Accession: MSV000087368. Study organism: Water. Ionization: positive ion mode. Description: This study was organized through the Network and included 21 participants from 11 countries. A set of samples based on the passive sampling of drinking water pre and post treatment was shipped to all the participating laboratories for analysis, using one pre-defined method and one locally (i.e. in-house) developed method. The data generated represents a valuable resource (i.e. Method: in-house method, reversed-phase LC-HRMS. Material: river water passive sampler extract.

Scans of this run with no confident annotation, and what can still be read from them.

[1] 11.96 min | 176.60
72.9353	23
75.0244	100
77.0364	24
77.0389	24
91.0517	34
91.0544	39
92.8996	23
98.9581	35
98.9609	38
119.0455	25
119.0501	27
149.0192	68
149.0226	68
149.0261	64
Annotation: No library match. Formula: undetermined.

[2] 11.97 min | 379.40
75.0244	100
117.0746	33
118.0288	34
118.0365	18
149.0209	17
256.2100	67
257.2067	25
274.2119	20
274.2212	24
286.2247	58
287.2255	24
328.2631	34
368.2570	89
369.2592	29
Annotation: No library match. Formula: undetermined.

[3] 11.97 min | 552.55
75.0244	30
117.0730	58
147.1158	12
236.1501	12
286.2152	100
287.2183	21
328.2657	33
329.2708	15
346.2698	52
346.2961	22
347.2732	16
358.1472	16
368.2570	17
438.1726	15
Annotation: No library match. Formula: undetermined.

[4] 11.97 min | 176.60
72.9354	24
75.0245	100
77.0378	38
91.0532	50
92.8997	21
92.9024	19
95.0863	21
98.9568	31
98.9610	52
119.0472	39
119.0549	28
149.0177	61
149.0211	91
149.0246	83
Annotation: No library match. Formula: undetermined.

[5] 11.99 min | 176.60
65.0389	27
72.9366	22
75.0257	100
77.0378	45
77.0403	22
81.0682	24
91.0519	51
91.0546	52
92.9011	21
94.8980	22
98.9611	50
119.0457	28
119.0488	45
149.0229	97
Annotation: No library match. Formula: undetermined.

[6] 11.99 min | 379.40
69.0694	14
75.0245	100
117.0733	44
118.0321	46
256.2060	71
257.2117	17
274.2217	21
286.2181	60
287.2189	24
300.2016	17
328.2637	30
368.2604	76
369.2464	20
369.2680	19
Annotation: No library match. Formula: undetermined.

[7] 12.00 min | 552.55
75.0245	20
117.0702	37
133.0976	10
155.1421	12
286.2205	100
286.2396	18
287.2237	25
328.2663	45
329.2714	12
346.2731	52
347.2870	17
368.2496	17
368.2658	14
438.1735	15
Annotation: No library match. Formula: undetermined. Fragments with one fitting formula: 133.0976 C5H13N2O2+, 117.0702 C9H9+.

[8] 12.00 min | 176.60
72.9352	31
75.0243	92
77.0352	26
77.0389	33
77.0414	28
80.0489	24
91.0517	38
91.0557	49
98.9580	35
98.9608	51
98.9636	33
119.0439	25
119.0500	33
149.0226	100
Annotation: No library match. Formula: undetermined.

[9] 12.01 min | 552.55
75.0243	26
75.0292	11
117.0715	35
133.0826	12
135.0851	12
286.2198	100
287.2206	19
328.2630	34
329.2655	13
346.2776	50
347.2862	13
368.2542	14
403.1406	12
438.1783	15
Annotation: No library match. Formula: undetermined.

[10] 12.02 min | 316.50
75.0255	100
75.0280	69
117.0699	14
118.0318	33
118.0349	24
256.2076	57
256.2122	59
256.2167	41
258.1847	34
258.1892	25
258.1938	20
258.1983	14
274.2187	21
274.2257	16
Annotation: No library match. Formula: undetermined.

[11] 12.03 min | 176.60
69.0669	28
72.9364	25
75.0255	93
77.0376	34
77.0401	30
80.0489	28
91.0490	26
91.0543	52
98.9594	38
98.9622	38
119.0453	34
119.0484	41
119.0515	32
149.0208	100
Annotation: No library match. Formula: undetermined.

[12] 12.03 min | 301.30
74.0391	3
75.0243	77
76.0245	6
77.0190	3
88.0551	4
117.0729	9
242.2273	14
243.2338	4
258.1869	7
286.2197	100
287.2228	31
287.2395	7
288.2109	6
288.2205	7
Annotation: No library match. Formula: undetermined.

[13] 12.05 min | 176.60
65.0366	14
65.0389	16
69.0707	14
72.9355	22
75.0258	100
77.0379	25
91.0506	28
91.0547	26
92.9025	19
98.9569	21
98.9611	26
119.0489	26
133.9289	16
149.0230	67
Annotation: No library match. Formula: undetermined.

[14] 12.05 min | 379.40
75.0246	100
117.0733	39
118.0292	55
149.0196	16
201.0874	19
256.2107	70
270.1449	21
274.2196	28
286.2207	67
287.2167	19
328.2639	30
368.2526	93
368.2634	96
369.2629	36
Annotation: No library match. Formula: undetermined.

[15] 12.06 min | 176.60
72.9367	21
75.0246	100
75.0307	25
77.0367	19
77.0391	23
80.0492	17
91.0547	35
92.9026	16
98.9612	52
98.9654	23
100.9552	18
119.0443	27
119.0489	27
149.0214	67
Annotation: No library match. Formula: undetermined.

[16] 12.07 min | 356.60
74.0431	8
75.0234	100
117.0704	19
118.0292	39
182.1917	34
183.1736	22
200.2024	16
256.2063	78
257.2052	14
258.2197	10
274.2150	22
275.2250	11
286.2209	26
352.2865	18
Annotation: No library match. Formula: undetermined. Fragments with one fitting formula: 117.0704 C9H9+.

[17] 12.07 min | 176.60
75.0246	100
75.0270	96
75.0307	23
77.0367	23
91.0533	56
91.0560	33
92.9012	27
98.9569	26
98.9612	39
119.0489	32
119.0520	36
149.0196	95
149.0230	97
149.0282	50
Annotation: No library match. Formula: undetermined.

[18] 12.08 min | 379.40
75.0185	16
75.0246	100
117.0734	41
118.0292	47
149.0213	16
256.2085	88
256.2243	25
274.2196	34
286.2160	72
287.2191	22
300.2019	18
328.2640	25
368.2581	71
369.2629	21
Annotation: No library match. Formula: undetermined.

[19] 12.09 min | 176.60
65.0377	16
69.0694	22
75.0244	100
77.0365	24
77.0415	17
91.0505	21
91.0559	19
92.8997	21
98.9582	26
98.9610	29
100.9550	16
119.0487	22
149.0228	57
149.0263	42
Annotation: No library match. Formula: undetermined.

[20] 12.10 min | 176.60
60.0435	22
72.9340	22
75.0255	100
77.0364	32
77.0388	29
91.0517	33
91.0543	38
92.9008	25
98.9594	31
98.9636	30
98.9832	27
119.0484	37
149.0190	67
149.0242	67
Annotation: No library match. Formula: undetermined.

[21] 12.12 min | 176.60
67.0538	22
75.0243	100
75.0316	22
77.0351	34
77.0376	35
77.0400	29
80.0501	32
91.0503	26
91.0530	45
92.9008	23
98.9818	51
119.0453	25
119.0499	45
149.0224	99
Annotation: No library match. Formula: undetermined.

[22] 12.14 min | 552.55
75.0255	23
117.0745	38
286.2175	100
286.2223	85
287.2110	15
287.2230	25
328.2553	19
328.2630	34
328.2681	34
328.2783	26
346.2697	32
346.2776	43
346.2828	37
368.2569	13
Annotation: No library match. Formula: undetermined.

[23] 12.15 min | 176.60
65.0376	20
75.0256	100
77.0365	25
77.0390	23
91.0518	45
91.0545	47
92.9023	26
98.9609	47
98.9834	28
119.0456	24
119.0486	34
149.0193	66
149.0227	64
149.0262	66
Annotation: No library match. Formula: undetermined.

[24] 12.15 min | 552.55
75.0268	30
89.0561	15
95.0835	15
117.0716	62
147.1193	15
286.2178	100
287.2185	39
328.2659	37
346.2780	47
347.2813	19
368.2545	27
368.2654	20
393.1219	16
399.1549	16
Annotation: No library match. Formula: undetermined.

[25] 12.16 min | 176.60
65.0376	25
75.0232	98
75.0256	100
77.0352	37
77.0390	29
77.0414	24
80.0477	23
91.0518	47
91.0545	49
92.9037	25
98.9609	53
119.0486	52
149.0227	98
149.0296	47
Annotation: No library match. Formula: undetermined.

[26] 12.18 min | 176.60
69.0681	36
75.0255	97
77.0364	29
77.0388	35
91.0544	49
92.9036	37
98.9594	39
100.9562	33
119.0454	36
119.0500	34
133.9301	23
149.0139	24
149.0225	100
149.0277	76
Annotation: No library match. Formula: undetermined.

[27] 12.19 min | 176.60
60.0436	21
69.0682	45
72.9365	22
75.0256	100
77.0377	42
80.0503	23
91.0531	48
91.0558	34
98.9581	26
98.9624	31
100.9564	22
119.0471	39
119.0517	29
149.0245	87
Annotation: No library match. Formula: undetermined.

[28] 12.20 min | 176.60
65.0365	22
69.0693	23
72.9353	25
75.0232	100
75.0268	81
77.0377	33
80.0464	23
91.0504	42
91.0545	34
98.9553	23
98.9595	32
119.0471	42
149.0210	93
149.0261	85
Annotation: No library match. Formula: undetermined.

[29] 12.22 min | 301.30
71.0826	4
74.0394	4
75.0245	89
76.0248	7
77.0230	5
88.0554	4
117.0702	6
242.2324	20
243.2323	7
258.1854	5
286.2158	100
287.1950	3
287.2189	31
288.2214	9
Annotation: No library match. Formula: undetermined.
